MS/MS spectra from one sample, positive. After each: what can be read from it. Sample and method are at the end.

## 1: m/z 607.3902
55.0295 [6] | 57.0707 [3] | 383.1411 [12] [C22H24O4P+] | 439.2042 [44] [C26H32O4P+] | 495.2670 [100] [C30H40O4P+] |
499.2617 [4] | 551.3296 [15] [C34H48O4P+ loss of C4H8] | 555.3245 [11]
C38H56O4P+; most likely C38H55O4P as [M+H]+. No structure assigned. Elutes at 10.7 min. CE 27.5.
Possible structures for C38H55O4P [M+H]+ (probability): CC(C)(C)c1ccc(OP(=O)(Oc2ccc(C(C)(C)C)cc2C(C)(C)C)Oc2ccc(C(C)(C)C)cc2C(C)(C)C)cc1 (in silico): 0.16; (2-tert-butylphenyl) bis(2,4-ditert-butylphenyl) phosphate, CC(C)(C)c1ccc(OP(=O)(Oc2ccccc2C(C)(C)C)Oc2ccc(C(C)(C)C)cc2C(C)(C)C)c(C(C)(C)C)c1: 0.04; not listed: 0.80

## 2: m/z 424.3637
57.0708 [8] [C4H9+] | 89.0604 [81] | 90.9772 [24] | 97.0073 [21] | 107.0709 [10] [C4H11O3+] |
133.0863 [100] | 149.1176 [10] [C7H17O3+] | 151.0967 [10] [C6H15O4+] | 177.1126 [21] | 195.1234 [18] [C8H19O5+] |
220.9350 [18] | 239.1491 [38] [C10H23O6+] | 284.7660 [9] | 288.9230 [11]
[M+NH4]+ of C22H46O6; a weak lead is Laureth-5, CCCCCCCCCCCCOCCOCCOCCOCCOCCO or something close to it. Class: Organooxygen compounds. Elutes at 10.8 min. CE 27.5.
Possible structures for C22H46O6 [M+NH4]+ (probability): Laureth-5, CCCCCCCCCCCCOCCOCCOCCOCCOCCO: 0.57; CCCCCCCCCCC(C)OCCOCCOCCOCCOCCO: 0.11; not listed: 0.32

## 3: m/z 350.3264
71.0863 [17] [C5H11+] | 80.9484 [13] | 85.1018 [9] [C6H13+] | 89.0603 [75] | 97.0075 [19] |
103.0759 [7] [C5H11O2+] | 128.9538 [19] | 133.0862 [13] | 149.1177 [12] [C7H17O3+] | 151.0968 [100] [C6H15O4+] |
164.9209 [26] | 222.8793 [7] | 224.8770 [9] | 235.1455 [7]
C19H44NO4+; most likely C19H40O4 as [M+NH4]+. No structure assigned. Elutes at 10.9 min. CE 27.5.
Possible structures for C19H40O4 [M+NH4]+ (probability): 2-[2-(2-tridecoxyethoxy)ethoxy]ethanol, CCCCCCCCCCCCCOCCOCCOCCO: 0.49; 2-[2-(2-tridecan-2-yloxyethoxy)ethoxy]ethanol, CCCCCCCCCCCC(C)OCCOCCOCCO: 0.05; not listed: 0.46

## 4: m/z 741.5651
90.9774 [2] | 95.0864 [3] [C7H11+] | 97.0058 [4] | 97.0090 [4] | 109.1016 [4] [C8H13+] |
173.1180 [2] [C9H17O3+] | 195.0997 [16] [C9H16NaO3+] | 459.3115 [3] | 465.3600 [7] [C28H49O5+] | 487.3408 [40] [C28H48NaO5+] |
547.4732 [8] | 569.4555 [10] [C35H62NaO4+] | 657.8724 [3] | 741.5653 [100] [precursor]
Best ion formula, uncertain: C44H78NaO7+. Elutes at 11.2 min. CE 27.5.

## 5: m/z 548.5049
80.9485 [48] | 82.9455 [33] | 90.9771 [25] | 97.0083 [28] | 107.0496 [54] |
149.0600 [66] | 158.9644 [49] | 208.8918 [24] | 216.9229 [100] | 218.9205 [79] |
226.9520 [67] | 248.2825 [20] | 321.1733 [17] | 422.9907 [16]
Likely inorganic or metal-containing ion. Elutes at 11.5 min. CE 27.5.

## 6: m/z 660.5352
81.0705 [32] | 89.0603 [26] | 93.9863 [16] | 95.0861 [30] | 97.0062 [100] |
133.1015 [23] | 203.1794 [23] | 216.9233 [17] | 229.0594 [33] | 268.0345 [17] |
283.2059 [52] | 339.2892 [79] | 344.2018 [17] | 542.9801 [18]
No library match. No confident formula. Low-mass fragments fit 133.1015 C10H13+, 95.0861 C7H11+, 89.0603 C4H9O2+, 81.0705 C6H9+. Often a marker: 89.0603 (polyethylene glycol unit); isomers are possible. Elutes at 11.8 min. CE 27.5.

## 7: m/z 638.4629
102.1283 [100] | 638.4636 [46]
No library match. Ranked ion formulas (unconfirmed): C36H64NO8+ 0.54. Low-mass fragments fit 102.1283 C6H16N+. The spectrum may be mixed. Elutes at 11.9 min. CE 27.5.

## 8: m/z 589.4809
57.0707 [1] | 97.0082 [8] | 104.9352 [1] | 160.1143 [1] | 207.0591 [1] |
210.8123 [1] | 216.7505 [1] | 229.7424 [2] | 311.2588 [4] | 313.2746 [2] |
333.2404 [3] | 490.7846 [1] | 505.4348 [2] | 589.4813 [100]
Best ion formula, uncertain: C35H66NaO5+. A better scan would help confirm this. Elutes at 12.0 min. CE 27.5.

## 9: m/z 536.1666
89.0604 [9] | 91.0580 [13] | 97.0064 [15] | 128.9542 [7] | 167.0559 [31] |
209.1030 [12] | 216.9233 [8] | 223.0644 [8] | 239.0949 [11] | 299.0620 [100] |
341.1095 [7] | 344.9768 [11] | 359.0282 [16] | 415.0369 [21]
Likely siloxane background ion. Elutes at 12.3 min. CE 27.5.

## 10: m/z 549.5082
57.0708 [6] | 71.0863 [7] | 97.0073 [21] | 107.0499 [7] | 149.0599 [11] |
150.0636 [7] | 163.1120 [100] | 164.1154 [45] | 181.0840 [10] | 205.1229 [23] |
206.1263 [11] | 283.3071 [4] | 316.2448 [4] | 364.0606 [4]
[M+NH4]+ of C35H62O3; a weak lead is Irganox 1076, CCCCCCCCCCCCCCCCCCOC(=O)CCc1cc(C(C)(C)C)c(O)c(C(C)(C)C)c1 or something close to it. What was isolated is the M+1 isotope of that ion. Elutes at 12.4 min. CE 27.5.

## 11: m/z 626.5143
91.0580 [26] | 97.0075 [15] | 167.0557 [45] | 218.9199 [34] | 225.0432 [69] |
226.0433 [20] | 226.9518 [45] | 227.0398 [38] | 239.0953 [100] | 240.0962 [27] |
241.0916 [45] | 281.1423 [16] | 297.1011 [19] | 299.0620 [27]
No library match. No confident formula. The spectrum may be mixed. Elutes at 12.6 min. CE 27.5.

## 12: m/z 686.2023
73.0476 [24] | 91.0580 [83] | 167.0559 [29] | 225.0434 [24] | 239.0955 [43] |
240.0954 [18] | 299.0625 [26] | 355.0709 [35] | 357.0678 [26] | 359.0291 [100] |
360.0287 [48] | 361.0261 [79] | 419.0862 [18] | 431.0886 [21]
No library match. No confident formula. Elutes at 12.6 min. CE 27.5.

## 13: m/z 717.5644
57.0708 [2] [C4H9+] | 71.0863 [3] [C5H11+] | 95.0863 [2] [C7H11+] | 97.0061 [5] | 109.1019 [2] [C8H13+] |
195.0996 [14] [C9H16NaO3+] | 341.2118 [2] [C22H29O3+] | 453.3578 [2] [C25H50NaO5+] | 461.3238 [3] | 475.3403 [22] [C27H48NaO5+] |
489.3541 [2] | 523.4744 [5] [C33H63O4+] | 545.4563 [5] [C33H62NaO4+] | 717.5651 [100] [precursor]
Best ion formula, uncertain: C42H78NaO7+. Elutes at 12.6 min. CE 27.5.

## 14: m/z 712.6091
57.0708 [12] [C4H9+] | 67.0550 [16] [C5H7+] | 71.0863 [16] [C5H11+] | 81.0706 [9] [C6H9+] | 85.1019 [12] [C6H13+] |
95.0861 [14] [C7H11+] | 97.0087 [11] | 109.1016 [51] [C8H13+] | 173.1175 [22] [C9H17O3+] | 225.2215 [10] [C15H29O+] |
439.3420 [11] | 453.3583 [100] [C27H49O5+] | 467.3723 [8] | 523.4734 [48] [C33H63O4+]
Best ion formula, uncertain: C42H82NO7+. Elutes at 12.7 min. CE 27.5.

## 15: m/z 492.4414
57.0708 [9] [C4H9+] | 71.0863 [8] [C5H11+] | 85.1019 [7] [C6H13+] | 97.0067 [4] | 102.1283 [19] |
107.0497 [100] [C7H7O+] | 149.0600 [83] [C9H9O2+] | 163.1122 [12] [C11H15O+] | 167.0706 [18] [C9H11O3+] | 205.1227 [5] [C13H17O2+] |
227.1283 [7] | 288.9221 [4]
[M+NH4]+ of C31H54O3; a weak lead is octadecyl 3-(3-tert-butyl-4-hydroxyphenyl)propanoate, CCCCCCCCCCCCCCCCCCOC(=O)CCc1ccc(O)c(C(C)(C)C)c1 or something close to it. Elutes at 12.9 min. CE 27.5.
Possible structures for C31H54O3 [M+NH4]+ (probability): octadecyl 3-(3-tert-butyl-4-hydroxyphenyl)propanoate, CCCCCCCCCCCCCCCCCCOC(=O)CCc1ccc(O)c(C(C)(C)C)c1: 0.38; tetradecyl 3-(3,5-ditert-butyl-4-hydroxyphenyl)propanoate, CCCCCCCCCCCCCCOC(=O)CCc1cc(C(C)(C)C)c(O)c(C(C)(C)C)c1: 0.05; octadecyl 3-(2-tert-butyl-4-hydroxyphenyl)propanoate, CCCCCCCCCCCCCCCCCCOC(=O)CCc1ccc(O)cc1C(C)(C)C: 0.03; not listed: 0.54

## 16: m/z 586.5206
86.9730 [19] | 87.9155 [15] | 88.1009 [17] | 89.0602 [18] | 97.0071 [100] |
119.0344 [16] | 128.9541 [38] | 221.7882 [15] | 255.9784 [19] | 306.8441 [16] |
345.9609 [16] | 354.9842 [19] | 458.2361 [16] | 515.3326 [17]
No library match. No confident formula. Low-mass fragments fit 119.0344 C4H7O4+, 89.0602 C4H9O2+. Often a marker: 89.0602 (polyethylene glycol unit); isomers are possible. Elutes at 12.9 min. CE 27.5.

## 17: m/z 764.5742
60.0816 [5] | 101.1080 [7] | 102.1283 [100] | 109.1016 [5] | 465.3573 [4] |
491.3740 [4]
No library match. No confident formula. Low-mass fragments fit 102.1283 C6H16N+, 101.1080 C5H13N2+. Elutes at 13.0 min. CE 27.5.

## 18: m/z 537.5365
281.2956 [28] [C18H37N2+] | 282.2797 [100] [C18H36NO+] | 299.3062 [31] [C18H39N2O+]
Likely N-[2-(hexadecanoylamino)ethyl]hexadecanamide, CCCCCCCCCCCCCCCC(=O)NCCNC(=O)CCCCCCCCCCCCCCC or a close isomer (C34H68N2O2, [M+H]+). Elutes at 13.0 min. CE 27.5.
Possible structures for C34H68N2O2 [M+H]+ (probability): N-[2-(hexadecanoylamino)ethyl]hexadecanamide, CCCCCCCCCCCCCCCC(=O)NCCNC(=O)CCCCCCCCCCCCCCC: 0.73; 2-hexyl-N-[2-(2-hexyldecanoylamino)ethyl]decanamide, CCCCCCCCC(CCCCCC)C(=O)NCCNC(=O)C(CCCCCC)CCCCCCCC: 0.04; not listed: 0.23

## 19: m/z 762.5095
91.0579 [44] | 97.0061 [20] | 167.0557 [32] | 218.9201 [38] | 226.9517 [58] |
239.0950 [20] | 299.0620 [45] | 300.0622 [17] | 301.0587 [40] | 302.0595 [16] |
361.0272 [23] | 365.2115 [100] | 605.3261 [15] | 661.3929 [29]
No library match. No confident formula. The spectrum may be mixed. Elutes at 13.2 min. CE 27.5.

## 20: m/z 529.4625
57.0707 [15] [C4H9+] | 71.0862 [4] [C5H11+] | 85.1019 [5] [C6H13+] | 97.0079 [10] | 105.0704 [3] |
147.0443 [23] [C9H7O2+] | 165.0549 [100] [C9H9O3+] | 203.1070 [22] [C13H15O2+] | 219.1751 [3] | 221.1176 [57] [C13H17O3+] |
225.1130 [3] | 259.1697 [47] [C17H23O2+]
[M+H]+ of C35H60O3; a weak lead is CCCCCCCCCCCCCCCCCCOC(=O)C=Cc1cc(C(C)(C)C)c(O)c(C(C)(C)C)c1 or something close to it. Elutes at 13.4 min. CE 27.5.
Possible structures for C35H60O3 [M+H]+ (probability): CCCCCCCCCCCCCCCCCCOC(=O)C=Cc1cc(C(C)(C)C)c(O)c(C(C)(C)C)c1: 0.69; not listed: 0.31

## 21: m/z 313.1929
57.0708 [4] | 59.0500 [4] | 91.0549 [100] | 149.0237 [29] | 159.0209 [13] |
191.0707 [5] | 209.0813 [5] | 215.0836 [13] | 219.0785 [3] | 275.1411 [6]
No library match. Ranked ion formulas (unconfirmed): C17H30O3P+ 0.31. Low-mass fragments fit 91.0549 C7H7+. Often a marker: 91.0549 (benzyl or tropylium); isomers are possible. The spectrum may be mixed. Elutes at 13.6 min. CE 27.5.

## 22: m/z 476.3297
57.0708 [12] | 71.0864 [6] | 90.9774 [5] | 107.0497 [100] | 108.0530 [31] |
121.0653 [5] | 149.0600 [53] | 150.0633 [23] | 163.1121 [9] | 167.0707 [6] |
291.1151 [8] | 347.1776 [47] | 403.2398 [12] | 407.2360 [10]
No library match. No confident formula. Low-mass fragments fit 163.1121 C11H15O+, 121.0653 C8H9O+, 107.0497 C7H7O+, 71.0864 C5H11+. Elutes at 13.6 min. CE 27.5.

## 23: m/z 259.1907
57.0708 [14] [C4H9+] | 97.0076 [8] | 101.0602 [51] [C5H9O2+] | 111.0445 [51] [C6H7O2+] | 129.0186 [39] |
129.0549 [100] [C6H9O3+] | 147.0653 [40] [C6H11O4+] | 167.0732 [9] | 171.1018 [16] [C9H15O3+ loss of C5H12O] | 185.1179 [15] [C10H17O3+ loss of C4H10O] |
189.1123 [11] [C9H17O4+ loss of C5H10] | 217.1588 [9] | 231.1595 [5] [C12H23O4+ loss of C2H4] | 245.1750 [7] [C13H25O4+ loss of CH2]
C14H27O4+; most likely C14H26O4 as [M+H]+. No structure assigned. Elutes at 13.8 min. CE 27.5.
Possible structures for C14H26O4 [M+H]+ (probability): Diisobutyl adipate, CC(C)COC(=O)CCCCC(=O)OCC(C)C: 0.30; dibutyladipate, CCCCOC(=O)CCCCC(=O)OCCCC: 0.21; not listed: 0.49

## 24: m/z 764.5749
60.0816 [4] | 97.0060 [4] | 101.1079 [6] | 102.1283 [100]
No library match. No confident formula. Low-mass fragments fit 102.1283 C6H16N+, 101.1079 C5H13N2+. Elutes at 14.4 min. CE 27.5.

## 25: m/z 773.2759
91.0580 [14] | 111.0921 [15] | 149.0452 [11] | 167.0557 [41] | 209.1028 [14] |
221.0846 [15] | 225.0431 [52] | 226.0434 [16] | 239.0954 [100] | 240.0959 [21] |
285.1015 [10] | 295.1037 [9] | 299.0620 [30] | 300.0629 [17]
Likely siloxane background ion. Elutes at 15.1 min. CE 27.5.

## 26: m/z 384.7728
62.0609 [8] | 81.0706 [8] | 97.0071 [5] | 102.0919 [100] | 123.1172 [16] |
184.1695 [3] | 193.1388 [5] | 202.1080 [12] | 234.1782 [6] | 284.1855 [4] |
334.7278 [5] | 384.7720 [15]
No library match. No confident formula. Low-mass fragments fit 123.1172 C9H15+, 102.0919 C5H12NO+, 81.0706 C6H9+, 62.0609 C2H8NO+. Elutes at 15.3 min. CE 27.5.

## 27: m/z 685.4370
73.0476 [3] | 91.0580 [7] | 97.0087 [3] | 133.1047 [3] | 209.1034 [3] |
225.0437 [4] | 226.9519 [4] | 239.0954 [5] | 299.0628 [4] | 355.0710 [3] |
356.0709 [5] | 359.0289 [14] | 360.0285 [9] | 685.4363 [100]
The ion is C42H63NaO4P+. Another ion of the same compound would help confirm this. Elutes at 15.5 min. CE 27.5.

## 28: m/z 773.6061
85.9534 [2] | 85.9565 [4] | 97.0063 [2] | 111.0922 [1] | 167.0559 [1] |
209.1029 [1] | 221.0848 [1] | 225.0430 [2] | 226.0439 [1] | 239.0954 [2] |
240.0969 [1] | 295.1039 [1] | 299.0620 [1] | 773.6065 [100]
Best ion formula, uncertain: C49H82NaO5+. Another ion of the same compound would help confirm this. Elutes at 15.7 min. CE 27.5.

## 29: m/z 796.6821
57.0708 [100] [C4H9+] | 257.0813 [20] [C15H13O4+] | 295.1331 [19] [C19H19O3+] | 309.1853 [61] [C21H25O2+] | 351.1963 [22] [C23H27O3+] |
365.2482 [87] [C25H33O2+] | 369.2065 [34] [C23H29O4+] | 421.3106 [24] [C29H41O2+] | 425.2701 [29] [C27H37O4+] | 481.3323 [40] |
565.4263 [21] | 621.4893 [61] | 677.5514 [86] | 733.6141 [81] [C49H81O4+ loss of C2H9NO]
Best ion formula, uncertain: C51H90NO5+. Elutes at 15.7 min. CE 27.5.

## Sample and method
Organism: Homo sapiens
Acquired on: Thermo Q Exactive Orbitrap
Sample metadata: strain: TERT-hWA; time: day 6; method: hexane phase; reversed phase C18; positive mode; extract: hexane phase; treatment: adipogenic differentiation cocktail; material: Adipocyte spheroids
Dataset: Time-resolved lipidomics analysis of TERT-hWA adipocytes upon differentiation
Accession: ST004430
